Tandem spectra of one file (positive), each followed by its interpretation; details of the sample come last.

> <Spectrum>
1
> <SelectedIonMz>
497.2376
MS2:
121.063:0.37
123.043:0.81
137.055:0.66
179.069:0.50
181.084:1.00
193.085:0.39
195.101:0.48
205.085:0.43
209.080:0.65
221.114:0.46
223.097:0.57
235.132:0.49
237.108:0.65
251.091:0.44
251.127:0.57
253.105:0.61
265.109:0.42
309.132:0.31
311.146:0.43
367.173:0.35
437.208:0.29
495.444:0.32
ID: The ion is C23H38NaO10+. This scan alone may not settle the call. Eluted at 686 s.

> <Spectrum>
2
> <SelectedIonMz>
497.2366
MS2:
123.042:1.00
137.057:0.58 [C6H10NaO2+]
165.054:0.33 [C7H10NaO3+]
177.088:0.40
179.106:0.28
181.084:0.67 [C8H14NaO3+]
193.083:0.37
195.100:0.50 [C9H16NaO3+]
209.078:0.55 [C9H14NaO4+]
223.095:0.32 [C10H16NaO4+]
235.132:0.25 [C12H20NaO3+]
237.110:0.32 [C11H18NaO4+]
251.088:0.25
251.128:0.37
253.140:0.28
293.175:0.23 [C17H25O4+]
295.154:0.26
309.132:0.29 [C14H22NaO6+ loss of C9H16O4]
309.170:0.24
323.155:0.28
369.193:0.21 [C19H29O7+ loss of C4H9NaO3]
495.225:0.38
ID: Likely formula C23H38O10 ([M+Na]+, ion C23H38NaO10+). This scan alone may not settle the call. Estimated probability 0.86. Eluted at 688 s.

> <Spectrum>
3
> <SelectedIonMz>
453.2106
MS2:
121.064:0.56 [C8H9O+]
123.043:0.72
124.045:0.37
137.056:0.42
177.091:0.50 [C11H13O2+]
181.084:0.65 [C8H14NaO3+]
193.084:0.68 [C9H14NaO3+]
194.087:0.43
207.101:0.41 [C10H16NaO3+]
209.081:1.00 [C11H13O4+]
223.096:0.43
235.131:0.68 [C12H20NaO3+]
237.110:0.50 [C11H18NaO4+]
249.111:0.36 [C12H18NaO4+]
265.108:0.40 [C14H17O5+ loss of C7H17NaO4]
267.118:0.87
277.140:0.39
277.181:0.38 [C17H25O3+ loss of C4H9NaO6]
279.119:0.41
325.159:0.41
451.236:0.59
451.268:0.62
ID: Likely formula C21H34O9 ([M+Na]+, ion C21H34NaO9+). Estimated probability 0.73. Eluted at 691 s.

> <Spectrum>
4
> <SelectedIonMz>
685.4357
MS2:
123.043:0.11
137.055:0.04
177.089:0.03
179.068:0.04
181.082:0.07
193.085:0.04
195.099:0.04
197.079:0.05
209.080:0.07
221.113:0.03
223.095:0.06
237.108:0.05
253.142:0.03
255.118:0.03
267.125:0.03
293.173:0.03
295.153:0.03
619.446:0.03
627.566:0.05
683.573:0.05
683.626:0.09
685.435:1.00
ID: Tentative composition C42H63NaO4P+. This ion alone may not settle the call. Eluted at 697 s.

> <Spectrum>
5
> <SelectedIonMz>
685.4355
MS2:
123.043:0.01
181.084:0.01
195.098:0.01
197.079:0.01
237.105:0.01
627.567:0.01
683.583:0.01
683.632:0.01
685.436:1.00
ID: Tentative composition C42H63NaO4P+. This ion alone may not settle the call. Eluted at 702 s.

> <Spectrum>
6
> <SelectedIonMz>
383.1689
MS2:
121.062:0.69 [C6H10NaO+]
123.042:1.00
137.056:0.55
138.067:0.57 [C8H10O2+•]
153.052:0.33 [C6H10NaO3+]
164.080:0.45
179.072:0.31
179.108:0.43 [C11H15O2+]
181.084:0.48 [C8H14NaO3+]
183.066:0.33 [C9H11O4+]
195.101:0.33 [C11H15O3+ loss of C6H13NaO5]
197.080:0.53
209.081:0.94 [C11H13O4+ loss of C6H15NaO4]
223.094:0.46 [C10H16NaO4+ loss of C7H12O4]
237.111:0.89 [C11H18NaO4+ loss of C6H10O4]
251.086:0.44
251.124:0.44
255.122:0.66 [C11H20NaO5+ loss of C6H8O3]
267.127:0.31
381.151:0.36
381.187:0.89
381.227:0.30
ID: Likely formula C17H28O8 ([M+Na]+, ion C17H28NaO8+). This scan alone may not settle the call. Estimated probability 0.83. Eluted at 709 s.

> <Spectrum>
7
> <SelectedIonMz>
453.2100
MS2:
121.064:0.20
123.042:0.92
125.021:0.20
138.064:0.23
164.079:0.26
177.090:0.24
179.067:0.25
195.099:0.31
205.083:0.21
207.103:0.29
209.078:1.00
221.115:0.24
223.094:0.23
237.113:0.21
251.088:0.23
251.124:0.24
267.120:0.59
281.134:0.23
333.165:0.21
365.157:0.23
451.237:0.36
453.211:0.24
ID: Tentative composition C21H34NaO9+. This scan alone may not settle the call. Eluted at 716 s.

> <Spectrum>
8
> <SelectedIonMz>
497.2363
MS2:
123.042:1.00
137.057:0.41 [C6H10NaO2+]
139.073:0.18 [C6H12NaO2+]
158.967:0.21
163.072:0.23
177.091:0.28 [C11H13O2+]
179.068:0.36 [C8H12NaO3+]
181.084:0.81 [C8H14NaO3+]
191.069:0.20 [C9H12NaO3+]
195.100:0.62 [C9H16NaO3+]
209.076:0.53
221.114:0.25
235.131:0.27 [C12H20NaO3+]
237.112:0.24 [C13H17O4+]
251.130:0.21
253.104:0.44
253.139:0.19
267.120:0.24
309.136:0.21
494.563:0.27
495.256:0.25
497.230:0.31
ID: Likely formula C23H38O10 ([M+Na]+, ion C23H38NaO10+). This scan alone may not settle the call. Estimated probability 0.81. Eluted at 730 s.

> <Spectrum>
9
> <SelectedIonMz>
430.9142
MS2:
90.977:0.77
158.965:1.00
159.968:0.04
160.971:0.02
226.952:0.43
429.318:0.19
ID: Likely salt cluster ion: C6H6O12Na7+. Estimated probability 0.84. Eluted at 740 s.

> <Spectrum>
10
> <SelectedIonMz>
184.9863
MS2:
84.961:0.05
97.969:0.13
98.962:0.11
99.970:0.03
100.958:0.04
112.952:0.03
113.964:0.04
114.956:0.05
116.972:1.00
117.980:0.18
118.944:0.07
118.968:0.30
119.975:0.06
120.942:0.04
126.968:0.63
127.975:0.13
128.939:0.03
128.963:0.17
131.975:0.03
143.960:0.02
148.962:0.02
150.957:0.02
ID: Likely inorganic or metal-containing ion. Estimated probability 0.80. Eluted at 745 s.

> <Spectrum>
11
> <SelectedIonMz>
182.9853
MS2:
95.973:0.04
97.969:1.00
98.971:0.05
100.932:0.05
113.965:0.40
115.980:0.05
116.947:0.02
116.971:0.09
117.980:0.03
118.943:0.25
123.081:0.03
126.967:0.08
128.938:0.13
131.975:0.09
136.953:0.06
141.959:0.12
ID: Likely inorganic or metal-containing ion. Estimated probability 0.80. Eluted at 754 s.

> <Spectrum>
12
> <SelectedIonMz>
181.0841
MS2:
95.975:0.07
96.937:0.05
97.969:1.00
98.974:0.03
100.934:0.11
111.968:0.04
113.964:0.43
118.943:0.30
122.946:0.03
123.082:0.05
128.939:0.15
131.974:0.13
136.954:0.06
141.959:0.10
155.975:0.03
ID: Likely inorganic or metal-containing ion. Estimated probability 0.80. Eluted at 759 s.

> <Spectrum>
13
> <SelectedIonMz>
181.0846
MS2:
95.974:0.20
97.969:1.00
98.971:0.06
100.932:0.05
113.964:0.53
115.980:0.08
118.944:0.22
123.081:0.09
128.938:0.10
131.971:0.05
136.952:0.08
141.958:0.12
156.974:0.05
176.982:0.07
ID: Likely inorganic or metal-containing ion. Estimated probability 0.80. Eluted at 761 s.

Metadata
Acquired on: maXis
Study design: Crude synthetic mixtures of N-acyl amides, made with fatty acids of different chain lengths and unsaturation, were analysed by LC-MS/MS. The spectra serve as reference standards for reverse metabolomics searches of public datasets. There is no biological comparison.
Preparation in this study: Fatty acids chemically coupled to amines; crude mixtures analysed by LC-MS/MS on a Bruker maXis Q-ToF in positive mode, Kinetex polar C18 column, water/acetonitrile with 0.1% formic acid gradient.
Material: synthetic N-acyl amide mixture from C15:0 fatty acid
Run type: standard
Method: LC-MS/MS positive mode, maXis Q-ToF
Dataset: Synthetic mixtures of acyl amides
MassIVE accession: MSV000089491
